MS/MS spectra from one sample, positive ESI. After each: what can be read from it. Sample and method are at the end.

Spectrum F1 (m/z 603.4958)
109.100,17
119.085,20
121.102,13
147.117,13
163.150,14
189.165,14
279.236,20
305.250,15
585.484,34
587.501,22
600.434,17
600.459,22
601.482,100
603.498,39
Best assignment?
Ion formula probably C36H68NaO5+. Observed at 731 s.

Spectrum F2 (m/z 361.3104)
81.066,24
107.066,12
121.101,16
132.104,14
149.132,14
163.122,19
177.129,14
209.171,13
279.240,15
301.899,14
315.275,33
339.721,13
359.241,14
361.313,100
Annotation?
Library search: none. Formula: undetermined. Small ions: 149.132 C11H17+, 121.101 C9H13+. Observed at 731 s.

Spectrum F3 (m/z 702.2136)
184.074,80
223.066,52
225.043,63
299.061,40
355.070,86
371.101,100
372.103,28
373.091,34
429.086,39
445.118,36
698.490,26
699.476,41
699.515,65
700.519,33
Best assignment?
Likely siloxane background ion. This scan alone may not settle the call. (p = 0.93). Observed at 732 s.

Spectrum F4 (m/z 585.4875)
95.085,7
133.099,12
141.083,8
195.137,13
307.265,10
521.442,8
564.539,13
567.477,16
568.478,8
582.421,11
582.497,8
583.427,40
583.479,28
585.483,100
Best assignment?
Ion formula probably C38H65O4+. Observed at 732 s.

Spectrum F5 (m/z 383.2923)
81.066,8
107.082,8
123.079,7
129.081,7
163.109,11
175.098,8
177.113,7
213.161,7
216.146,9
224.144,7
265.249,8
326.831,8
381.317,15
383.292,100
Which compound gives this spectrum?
Ion formula probably C24H40NaO2+. Another ion of the same compound would help confirm this. Observed at 733 s.

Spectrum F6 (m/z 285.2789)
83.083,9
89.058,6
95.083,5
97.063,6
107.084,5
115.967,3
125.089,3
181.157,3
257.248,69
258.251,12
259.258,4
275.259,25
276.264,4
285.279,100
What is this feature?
The ion is C18H37O2+. This scan alone may not settle the call. Observed at 734 s.

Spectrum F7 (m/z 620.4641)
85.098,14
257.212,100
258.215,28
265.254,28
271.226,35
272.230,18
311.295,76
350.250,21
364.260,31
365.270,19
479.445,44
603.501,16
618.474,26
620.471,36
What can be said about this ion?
Probably PE O-28:1, C33H66NO7P, as [M+H]+. Observed at 743 s.

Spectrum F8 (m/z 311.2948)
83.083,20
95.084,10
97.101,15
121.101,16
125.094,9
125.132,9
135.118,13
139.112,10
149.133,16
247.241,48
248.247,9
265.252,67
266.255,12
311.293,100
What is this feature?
The ion is C20H39O2+. This scan alone may not settle the call. (p = 0.97). Observed at 743 s.
Annotated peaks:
311.293 precursor
265.252 C18H33O+ (loss of C2H6O)
247.241 C18H31+ (loss of C2H8O2)
139.112 C9H15O+ (loss of C11H24O)
125.132 C9H17+ (loss of C11H22O2)
121.101 C9H13+ (loss of C11H26O2)
97.101 C7H13+
95.084 C7H11+

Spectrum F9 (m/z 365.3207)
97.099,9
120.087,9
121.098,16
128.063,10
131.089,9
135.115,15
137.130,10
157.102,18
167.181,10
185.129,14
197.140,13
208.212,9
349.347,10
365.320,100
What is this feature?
Ion formula probably C27H41+. This scan alone may not settle the call. Observed at 745 s.

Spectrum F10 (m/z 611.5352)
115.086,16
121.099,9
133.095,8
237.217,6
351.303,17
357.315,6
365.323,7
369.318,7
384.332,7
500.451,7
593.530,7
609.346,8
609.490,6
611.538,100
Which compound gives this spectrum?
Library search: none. Formula: undetermined. Small ions: 115.086 C5H11N2O+. Observed at 746 s.

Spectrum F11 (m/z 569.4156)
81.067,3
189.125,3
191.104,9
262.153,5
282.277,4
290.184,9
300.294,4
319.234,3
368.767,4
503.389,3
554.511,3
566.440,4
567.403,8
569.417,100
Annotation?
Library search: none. Formula: undetermined. Observed at 748 s.

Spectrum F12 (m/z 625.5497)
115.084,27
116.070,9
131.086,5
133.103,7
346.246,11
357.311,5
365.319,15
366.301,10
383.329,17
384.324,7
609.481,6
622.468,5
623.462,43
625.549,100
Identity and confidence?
Ion formula probably C37H73N2O5+. This scan alone may not settle the call. Observed at 750 s.

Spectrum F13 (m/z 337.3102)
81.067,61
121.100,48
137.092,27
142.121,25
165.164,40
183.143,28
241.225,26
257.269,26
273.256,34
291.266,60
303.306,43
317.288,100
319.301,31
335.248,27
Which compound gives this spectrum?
Ion formula probably C22H41O2+. Some main peaks are unassigned, so the spectrum may be mixed. Observed at 750 s.

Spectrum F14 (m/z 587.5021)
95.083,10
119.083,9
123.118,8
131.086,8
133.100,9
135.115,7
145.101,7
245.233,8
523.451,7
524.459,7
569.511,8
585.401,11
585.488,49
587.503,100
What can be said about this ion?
Ion formula probably C38H67O4+. This scan alone may not settle the call. Observed at 751 s.

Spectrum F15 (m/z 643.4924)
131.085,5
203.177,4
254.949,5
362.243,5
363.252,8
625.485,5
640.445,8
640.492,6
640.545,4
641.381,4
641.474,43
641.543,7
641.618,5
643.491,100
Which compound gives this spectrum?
Ion formula probably C38H68NaO6+. This scan alone may not settle the call. Observed at 753 s.

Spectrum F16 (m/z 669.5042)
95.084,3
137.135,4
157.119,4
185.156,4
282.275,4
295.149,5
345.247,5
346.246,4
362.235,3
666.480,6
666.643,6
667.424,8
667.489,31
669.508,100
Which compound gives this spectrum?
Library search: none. Formula: undetermined. Small ions: 95.084 C7H11+. Observed at 758 s.

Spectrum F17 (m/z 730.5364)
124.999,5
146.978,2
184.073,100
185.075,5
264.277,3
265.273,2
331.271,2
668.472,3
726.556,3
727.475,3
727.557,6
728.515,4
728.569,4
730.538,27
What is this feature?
Likely formula C40H76NO8P ([M+H]+, ion C40H77NO8P+). Likely class: Glycerophospholipids. This scan alone may not settle the call. (p = 0.82). Observed at 762 s.
Annotated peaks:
730.538 precursor
184.073 C5H15NO4P+
124.999 C2H6O4P+

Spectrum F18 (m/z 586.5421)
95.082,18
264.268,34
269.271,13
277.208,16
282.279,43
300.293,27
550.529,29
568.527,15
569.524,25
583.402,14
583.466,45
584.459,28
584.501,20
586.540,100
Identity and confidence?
Ion formula probably C35H72NO5+. Observed at 766 s.

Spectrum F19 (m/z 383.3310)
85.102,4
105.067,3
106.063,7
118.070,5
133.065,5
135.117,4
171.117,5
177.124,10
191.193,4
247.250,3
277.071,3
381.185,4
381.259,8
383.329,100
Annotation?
Ion formula probably C27H43O+. This scan alone may not settle the call. Observed at 770 s.

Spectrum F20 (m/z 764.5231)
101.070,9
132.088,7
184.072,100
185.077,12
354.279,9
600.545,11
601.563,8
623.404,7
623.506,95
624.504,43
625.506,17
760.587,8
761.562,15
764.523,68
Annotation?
The ion is C43H75NO8P+. Observed at 771 s.

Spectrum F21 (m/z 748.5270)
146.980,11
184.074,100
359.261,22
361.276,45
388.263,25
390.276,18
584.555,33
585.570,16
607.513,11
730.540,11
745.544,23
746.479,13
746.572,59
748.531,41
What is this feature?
The ion is C43H75NO7P+. Observed at 776 s.

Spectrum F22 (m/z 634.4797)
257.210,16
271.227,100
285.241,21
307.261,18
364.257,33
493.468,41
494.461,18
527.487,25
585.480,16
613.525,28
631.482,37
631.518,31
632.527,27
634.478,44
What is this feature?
Ion formula probably C34H69NO7P+. Observed at 782 s.

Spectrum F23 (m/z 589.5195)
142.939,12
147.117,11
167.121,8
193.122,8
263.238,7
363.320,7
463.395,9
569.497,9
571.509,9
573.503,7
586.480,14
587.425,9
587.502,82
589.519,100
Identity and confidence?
Ion formula probably C38H69O4+. Observed at 782 s.

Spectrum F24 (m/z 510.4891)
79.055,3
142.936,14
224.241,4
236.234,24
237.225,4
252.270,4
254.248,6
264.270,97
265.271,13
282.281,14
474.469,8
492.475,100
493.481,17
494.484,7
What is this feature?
Ion formula probably C32H64NO3+. This scan alone may not settle the call. Observed at 785 s.

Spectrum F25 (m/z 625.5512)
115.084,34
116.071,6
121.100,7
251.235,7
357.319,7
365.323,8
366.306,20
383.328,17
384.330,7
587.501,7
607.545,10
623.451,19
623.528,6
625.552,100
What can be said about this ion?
Likely formula C37H72N2O5 ([M+H]+, ion C37H73N2O5+). Observed at 785 s.

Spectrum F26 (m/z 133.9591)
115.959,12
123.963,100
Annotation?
Likely inorganic or metal-containing ion. (p = 0.80). Observed at 788 s.

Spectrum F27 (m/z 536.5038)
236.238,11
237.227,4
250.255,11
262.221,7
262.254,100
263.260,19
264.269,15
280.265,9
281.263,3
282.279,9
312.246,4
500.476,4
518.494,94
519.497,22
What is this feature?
The ion is C34H66NO3+. This scan alone may not settle the call. Observed at 794 s.

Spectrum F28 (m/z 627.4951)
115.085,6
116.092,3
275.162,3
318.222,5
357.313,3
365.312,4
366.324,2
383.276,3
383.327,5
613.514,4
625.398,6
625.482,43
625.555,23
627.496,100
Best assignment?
Ion formula probably C40H67O5+. This scan alone may not settle the call. Observed at 805 s.

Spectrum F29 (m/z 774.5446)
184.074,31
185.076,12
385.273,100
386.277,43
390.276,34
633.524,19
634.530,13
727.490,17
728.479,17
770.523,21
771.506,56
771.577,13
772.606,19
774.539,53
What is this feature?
The ion is C45H77NO7P+. Observed at 809 s.

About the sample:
Species: Mus musculus
Mass spectrometer: maXis
Preparation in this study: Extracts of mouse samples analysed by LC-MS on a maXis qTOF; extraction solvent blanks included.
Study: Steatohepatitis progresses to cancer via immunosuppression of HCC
Tags: HCC, NAFLD, NASH
